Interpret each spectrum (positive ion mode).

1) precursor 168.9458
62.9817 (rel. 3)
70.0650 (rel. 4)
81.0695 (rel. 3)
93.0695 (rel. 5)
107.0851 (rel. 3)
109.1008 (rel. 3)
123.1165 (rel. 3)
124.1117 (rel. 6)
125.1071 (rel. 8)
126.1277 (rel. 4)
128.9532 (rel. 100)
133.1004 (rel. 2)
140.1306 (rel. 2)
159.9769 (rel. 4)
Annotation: No formula scored well. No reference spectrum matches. The spectrum may be mixed. Observed at 15.8 min. Energy setting: 40.

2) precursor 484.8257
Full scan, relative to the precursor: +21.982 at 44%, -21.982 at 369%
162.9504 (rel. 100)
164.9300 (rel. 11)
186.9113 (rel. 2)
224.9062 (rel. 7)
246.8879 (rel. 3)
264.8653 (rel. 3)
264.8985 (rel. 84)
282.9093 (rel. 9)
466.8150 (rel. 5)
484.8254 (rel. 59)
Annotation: Likely inorganic or metal-containing ion. Confidence 0.80. Observed at 15.8 min. Energy setting: 40.

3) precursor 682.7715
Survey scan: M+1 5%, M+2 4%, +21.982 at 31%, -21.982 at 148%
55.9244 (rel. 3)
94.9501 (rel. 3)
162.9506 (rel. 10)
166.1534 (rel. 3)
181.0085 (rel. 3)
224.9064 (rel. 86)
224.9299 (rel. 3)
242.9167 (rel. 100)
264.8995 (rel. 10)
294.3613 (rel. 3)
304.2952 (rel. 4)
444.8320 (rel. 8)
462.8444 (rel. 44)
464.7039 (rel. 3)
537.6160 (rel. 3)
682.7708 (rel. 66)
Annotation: Likely inorganic or metal-containing ion. Confidence 0.80. Observed at 15.8 min. Energy setting: 40.

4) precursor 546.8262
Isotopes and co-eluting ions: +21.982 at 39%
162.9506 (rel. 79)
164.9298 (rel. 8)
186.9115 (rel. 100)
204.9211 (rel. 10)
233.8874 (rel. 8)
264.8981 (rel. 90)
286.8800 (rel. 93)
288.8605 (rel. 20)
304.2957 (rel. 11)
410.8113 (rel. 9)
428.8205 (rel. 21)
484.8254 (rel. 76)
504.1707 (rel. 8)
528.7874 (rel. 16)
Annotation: Likely inorganic or metal-containing ion. Confidence 0.80. Observed at 15.8 min. Energy setting: 40.

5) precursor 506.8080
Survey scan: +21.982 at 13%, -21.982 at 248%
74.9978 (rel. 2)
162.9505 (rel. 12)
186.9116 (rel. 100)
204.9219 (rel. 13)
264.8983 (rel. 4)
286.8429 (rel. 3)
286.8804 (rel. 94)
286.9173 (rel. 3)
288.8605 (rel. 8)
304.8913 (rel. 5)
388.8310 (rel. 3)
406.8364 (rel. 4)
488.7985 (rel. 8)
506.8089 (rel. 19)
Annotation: Likely inorganic or metal-containing ion. Confidence 0.80. Observed at 15.8 min. Energy setting: 40.

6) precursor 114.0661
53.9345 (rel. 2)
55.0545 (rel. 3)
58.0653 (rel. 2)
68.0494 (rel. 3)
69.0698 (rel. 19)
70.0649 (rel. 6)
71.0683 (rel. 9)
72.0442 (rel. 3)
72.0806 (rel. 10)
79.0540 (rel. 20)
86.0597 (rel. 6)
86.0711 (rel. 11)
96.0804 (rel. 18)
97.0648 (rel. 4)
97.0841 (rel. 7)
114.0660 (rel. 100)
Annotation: C4H8N3O+; most likely C4H7N3O as [M+H]+. No structure assigned. The spectrum may be mixed. Observed at 15.8 min. Energy setting: 40.

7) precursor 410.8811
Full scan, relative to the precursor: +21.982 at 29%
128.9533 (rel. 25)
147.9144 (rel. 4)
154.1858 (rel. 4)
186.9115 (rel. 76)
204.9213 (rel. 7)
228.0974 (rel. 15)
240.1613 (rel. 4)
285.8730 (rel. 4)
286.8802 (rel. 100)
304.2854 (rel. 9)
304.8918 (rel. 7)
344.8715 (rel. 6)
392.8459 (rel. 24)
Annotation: Likely inorganic or metal-containing ion. Confidence 0.80. Observed at 15.8 min. Energy setting: 40.

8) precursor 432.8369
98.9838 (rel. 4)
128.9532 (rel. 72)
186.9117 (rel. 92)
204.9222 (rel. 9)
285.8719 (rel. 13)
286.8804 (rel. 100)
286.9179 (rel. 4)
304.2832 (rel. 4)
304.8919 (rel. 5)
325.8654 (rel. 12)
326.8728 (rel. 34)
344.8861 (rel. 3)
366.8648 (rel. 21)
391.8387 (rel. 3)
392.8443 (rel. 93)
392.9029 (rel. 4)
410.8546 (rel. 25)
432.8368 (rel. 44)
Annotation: Likely inorganic or metal-containing ion. Confidence 0.80. Observed at 15.8 min. Energy setting: 40.

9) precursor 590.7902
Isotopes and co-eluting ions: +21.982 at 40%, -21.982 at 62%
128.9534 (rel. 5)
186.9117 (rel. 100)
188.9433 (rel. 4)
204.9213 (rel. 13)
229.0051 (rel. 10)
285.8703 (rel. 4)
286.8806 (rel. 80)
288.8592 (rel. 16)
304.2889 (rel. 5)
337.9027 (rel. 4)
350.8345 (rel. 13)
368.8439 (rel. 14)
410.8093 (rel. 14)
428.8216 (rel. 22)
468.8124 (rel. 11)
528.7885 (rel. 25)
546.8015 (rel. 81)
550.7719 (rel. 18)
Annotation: Likely inorganic or metal-containing ion. Confidence 0.80. Observed at 15.8 min. Energy setting: 40.

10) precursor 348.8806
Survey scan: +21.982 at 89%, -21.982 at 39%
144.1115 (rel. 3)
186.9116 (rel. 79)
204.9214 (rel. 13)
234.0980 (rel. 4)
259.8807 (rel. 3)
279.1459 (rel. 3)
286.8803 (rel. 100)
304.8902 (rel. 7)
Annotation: Likely inorganic or metal-containing ion. Confidence 0.80. Observed at 15.8 min. Energy setting: 40.

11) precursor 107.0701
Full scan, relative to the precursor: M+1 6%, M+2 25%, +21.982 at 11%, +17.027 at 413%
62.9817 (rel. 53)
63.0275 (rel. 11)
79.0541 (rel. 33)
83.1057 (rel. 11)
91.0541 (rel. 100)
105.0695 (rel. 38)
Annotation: C4H11O3+; most likely C4H10O3 as [M+H]+. No structure assigned. Some main peaks are unassigned, so the spectrum may be mixed. Observed at 15.8 min. Energy setting: 40.

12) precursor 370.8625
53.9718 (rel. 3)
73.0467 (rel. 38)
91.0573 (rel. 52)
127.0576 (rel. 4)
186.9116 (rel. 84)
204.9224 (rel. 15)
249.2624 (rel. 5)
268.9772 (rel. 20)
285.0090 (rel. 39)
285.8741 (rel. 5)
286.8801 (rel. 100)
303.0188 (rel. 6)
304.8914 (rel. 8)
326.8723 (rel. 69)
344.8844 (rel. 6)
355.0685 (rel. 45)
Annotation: Likely inorganic or metal-containing ion. Confidence 0.80. The spectrum may be mixed. Observed at 15.8 min. Energy setting: 40.

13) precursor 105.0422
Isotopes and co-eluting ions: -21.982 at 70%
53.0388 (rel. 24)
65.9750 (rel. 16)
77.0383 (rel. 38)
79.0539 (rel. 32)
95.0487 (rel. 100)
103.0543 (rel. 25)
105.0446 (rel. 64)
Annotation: Low-mass fragments fit 53.0388 C4H5+. No formula scored well. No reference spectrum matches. Observed at 15.8 min. Energy setting: 40.

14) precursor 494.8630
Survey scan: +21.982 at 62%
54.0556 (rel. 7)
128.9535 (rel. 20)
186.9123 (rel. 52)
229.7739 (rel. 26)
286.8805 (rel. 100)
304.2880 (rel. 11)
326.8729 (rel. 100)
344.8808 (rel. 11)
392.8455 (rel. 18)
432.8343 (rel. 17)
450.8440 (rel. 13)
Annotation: Likely inorganic or metal-containing ion. Confidence 0.80. Observed at 15.8 min. Energy setting: 40.

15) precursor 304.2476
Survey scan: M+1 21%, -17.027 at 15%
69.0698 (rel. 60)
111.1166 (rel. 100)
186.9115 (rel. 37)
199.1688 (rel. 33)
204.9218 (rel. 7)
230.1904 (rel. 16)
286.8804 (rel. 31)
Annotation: [M+NH4]+ of C16H30O4; probably 2,2,4-Trimethyl-1,3-pentadienol diisobutyrate, CC(C)C(=O)OCC(C)(C)C(OC(=O)C(C)C)C(C)C or a near isomer. Confidence 0.78. Observed at 15.9 min. Energy setting: 40.
Peak formulas, by exact mass: 69.0698: C5H9+; 111.1166: C8H15+ (C8H19NO4 lost); 199.1688: C12H23O2+ (C4H11NO2 lost)
Structure candidates for C16H30O4 [M+NH4]+, most likely first: 2,2,4-Trimethyl-1,3-pentadienol diisobutyrate, CC(C)C(=O)OCC(C)(C)C(OC(=O)C(C)C)C(C)C 43%; not listed 57%

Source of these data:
Instrument: Thermo Q Exactive HF-X Orbitrap
Sample: run type: pooled QC; method: data-dependent MS/MS, positive mode; material: Brain; chromatography: HILIC; SeQuant ZIC- pHILIC (150 x 2.1mm,5um)
Title: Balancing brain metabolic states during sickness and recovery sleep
